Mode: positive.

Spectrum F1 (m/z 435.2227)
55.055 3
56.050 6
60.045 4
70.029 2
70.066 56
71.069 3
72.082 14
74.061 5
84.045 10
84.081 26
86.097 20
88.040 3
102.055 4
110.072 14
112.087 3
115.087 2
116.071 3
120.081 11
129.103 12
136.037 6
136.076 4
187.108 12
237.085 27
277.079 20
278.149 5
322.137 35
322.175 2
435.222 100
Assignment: Low-mass fragments fit 110.072 C5H8N3+, 86.097 C5H12N+, 84.081 C5H10N+, 72.082 C4H10N+, 70.066 C4H8N+. Often a marker: 110.072 (histidine immonium), 86.097 (leucine or isoleucine immonium), 84.081 (lysine or pipecolate immonium); isomers are possible. tR 128 s.

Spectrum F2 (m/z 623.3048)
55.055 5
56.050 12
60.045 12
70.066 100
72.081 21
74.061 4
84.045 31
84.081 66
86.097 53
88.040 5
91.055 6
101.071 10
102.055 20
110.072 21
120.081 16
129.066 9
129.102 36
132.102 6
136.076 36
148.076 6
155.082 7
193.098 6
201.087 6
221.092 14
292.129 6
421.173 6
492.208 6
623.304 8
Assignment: Tentative composition C28H43N6O10+. The call may need more than this one scan. (p = 0.58). tR 135 s.

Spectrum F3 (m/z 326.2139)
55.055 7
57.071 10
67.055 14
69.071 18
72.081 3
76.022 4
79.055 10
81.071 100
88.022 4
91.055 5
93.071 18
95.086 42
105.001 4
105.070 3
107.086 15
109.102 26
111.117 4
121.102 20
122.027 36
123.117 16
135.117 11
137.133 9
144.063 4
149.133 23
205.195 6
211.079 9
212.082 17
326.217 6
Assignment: Fragment formulas: 149.133 C11H17+, 122.027 C3H8NO2S+, 121.102 C9H13+, 109.102 C8H13+, 95.086 C7H11+, 81.071 C6H9+. [M+H]+ of C18H31NO2S; best candidate, uncertain: S-farnesylcysteine, CC(C)=CCCC(C)=CCCC(C)=CCSCC(N)C(=O)O. Likely class: Prenol lipids. (p = 0.70). tR 166 s.
Ranked candidates for C18H31NO2S [M+H]+: S-farnesylcysteine, CC(C)=CCCC(C)=CCCC(C)=CCSCC(N)C(=O)O 70%; CC(C)=CCCC(C)=CCCC(C)=CCNC(CS)C(=O)O 8%; other 22%

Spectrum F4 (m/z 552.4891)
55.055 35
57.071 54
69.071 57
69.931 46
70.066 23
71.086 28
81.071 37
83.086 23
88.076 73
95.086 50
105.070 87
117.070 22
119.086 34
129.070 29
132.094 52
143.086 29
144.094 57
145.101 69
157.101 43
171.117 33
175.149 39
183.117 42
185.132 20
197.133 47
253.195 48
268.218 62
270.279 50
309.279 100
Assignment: Candidate ion formulas, none certain: C34H67NO2P+ (score 0.08, explains 80%). Low-mass fragments fit 145.101 C11H13+, 105.070 C8H9+, 88.076 C4H10NO+, 69.071 C5H9+, 57.071 C4H9+. tR 228 s.

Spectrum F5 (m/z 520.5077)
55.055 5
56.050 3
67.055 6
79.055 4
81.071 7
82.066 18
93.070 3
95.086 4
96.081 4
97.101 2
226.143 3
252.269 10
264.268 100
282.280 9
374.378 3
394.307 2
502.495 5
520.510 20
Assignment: Fragment formulas: 282.280 C18H36NO+, 252.269 C17H34N+, 82.066 C5H8N+. Ion formula C34H66NO2+; adduct and structure open. tR 282 s.

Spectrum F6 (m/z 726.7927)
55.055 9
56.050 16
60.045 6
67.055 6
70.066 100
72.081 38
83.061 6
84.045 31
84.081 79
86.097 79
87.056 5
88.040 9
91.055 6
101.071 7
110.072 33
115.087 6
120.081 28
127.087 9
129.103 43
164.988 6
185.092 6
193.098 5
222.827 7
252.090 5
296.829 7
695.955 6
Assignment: Low-mass fragments fit 110.072 C5H8N3+, 86.097 C5H12N+, 84.081 C5H10N+, 72.081 C4H10N+, 70.066 C4H8N+. Often a marker: 110.072 (histidine immonium), 86.097 (leucine or isoleucine immonium), 84.081 (lysine or pipecolate immonium); isomers are possible. tR 357 s.

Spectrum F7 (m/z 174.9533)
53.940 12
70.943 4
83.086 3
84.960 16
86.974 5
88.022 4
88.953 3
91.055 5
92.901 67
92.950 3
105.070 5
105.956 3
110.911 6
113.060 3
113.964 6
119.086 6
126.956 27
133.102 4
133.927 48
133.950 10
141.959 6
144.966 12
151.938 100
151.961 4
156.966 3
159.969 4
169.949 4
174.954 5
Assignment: Reads as inorganic or metal-containing ion. (p = 0.80). tR 450 s.

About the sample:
Source: Mus musculus
Mass spectrometer: Q Exactive Plus
Study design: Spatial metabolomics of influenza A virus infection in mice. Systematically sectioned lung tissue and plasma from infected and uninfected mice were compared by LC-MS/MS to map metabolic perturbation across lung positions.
Sample: extract: methanol-water then dichloromethane-methanol; treatment: influenza A virus infection; method: C8 reverse phase, positive polarity, ddMS2, Q Exactive Plus; latitude and longitude as deposited: 35.19 N, 97.44 W; material: lung tissue; health: influenza
Project: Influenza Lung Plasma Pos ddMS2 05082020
